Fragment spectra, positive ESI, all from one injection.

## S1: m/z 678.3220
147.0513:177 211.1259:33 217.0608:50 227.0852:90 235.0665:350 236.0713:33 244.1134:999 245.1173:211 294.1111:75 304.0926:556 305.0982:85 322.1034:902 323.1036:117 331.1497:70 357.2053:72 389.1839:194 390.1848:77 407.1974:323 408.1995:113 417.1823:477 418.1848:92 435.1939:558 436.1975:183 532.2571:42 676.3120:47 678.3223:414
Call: Formula candidates: C37H48N3O7S+, score 0.09. Observed at 2.1 min.

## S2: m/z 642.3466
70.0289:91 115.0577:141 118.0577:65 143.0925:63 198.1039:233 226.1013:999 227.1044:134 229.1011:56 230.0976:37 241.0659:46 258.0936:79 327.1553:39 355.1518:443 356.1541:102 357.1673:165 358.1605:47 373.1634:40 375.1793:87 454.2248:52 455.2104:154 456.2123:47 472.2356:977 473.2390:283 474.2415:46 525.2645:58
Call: Small ions: 143.0925 C5H11N4O+, 70.0289 C3H4NO+. Observed at 2.7 min.

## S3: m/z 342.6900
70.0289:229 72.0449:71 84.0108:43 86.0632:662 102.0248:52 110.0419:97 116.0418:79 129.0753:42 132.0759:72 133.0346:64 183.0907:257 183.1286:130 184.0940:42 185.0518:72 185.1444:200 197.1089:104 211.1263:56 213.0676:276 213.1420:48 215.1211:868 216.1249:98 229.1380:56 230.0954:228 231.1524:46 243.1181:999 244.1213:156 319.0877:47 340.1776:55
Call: Small ions: 72.0449 C3H6NO+, 70.0289 C3H4NO+. Observed at 2.9 min.

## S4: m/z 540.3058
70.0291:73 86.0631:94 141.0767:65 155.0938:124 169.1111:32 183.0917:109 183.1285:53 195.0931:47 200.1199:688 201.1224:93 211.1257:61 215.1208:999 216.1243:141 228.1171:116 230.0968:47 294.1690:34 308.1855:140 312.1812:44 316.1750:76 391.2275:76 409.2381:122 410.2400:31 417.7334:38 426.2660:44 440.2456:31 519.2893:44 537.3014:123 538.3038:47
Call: Small ions: 141.0767 C5H9N4O+, 70.0291 C3H4NO+. Observed at 3.1 min.

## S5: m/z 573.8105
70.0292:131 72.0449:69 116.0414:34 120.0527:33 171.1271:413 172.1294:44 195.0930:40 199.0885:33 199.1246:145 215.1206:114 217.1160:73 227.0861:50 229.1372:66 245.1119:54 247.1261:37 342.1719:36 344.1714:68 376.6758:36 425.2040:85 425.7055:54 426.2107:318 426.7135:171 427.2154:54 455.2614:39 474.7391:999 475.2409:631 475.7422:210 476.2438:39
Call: Small ions: 72.0449 C3H6NO+, 70.0292 C3H4NO+. Observed at 3.4 min.

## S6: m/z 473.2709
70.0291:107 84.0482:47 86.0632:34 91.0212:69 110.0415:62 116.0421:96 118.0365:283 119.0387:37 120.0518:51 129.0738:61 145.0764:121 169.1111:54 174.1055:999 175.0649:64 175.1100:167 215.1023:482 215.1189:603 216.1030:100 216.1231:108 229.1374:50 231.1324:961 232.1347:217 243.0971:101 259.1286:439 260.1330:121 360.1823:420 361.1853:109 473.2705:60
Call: Small ions: 145.0764 C9H9N2+, 70.0291 C3H4NO+. Observed at 3.6 min.

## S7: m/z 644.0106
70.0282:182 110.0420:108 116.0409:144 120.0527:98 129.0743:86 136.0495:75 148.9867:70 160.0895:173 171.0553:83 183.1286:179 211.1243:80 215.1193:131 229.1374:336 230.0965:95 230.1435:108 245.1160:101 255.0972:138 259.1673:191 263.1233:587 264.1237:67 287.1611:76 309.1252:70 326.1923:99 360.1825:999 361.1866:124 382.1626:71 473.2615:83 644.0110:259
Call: Small ions: 70.0282 C3H4NO+. Observed at 3.9 min.

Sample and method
Sample origin: Staphylococcus sp.
Mass spectrometer: impact HD
Sample metadata: setting: human skin isolate; material: culture extract of skin isolate; medium: TSB; extract: SPE HLB, 100% MeOH elution
Title: Human Skin Microbiome Isolates
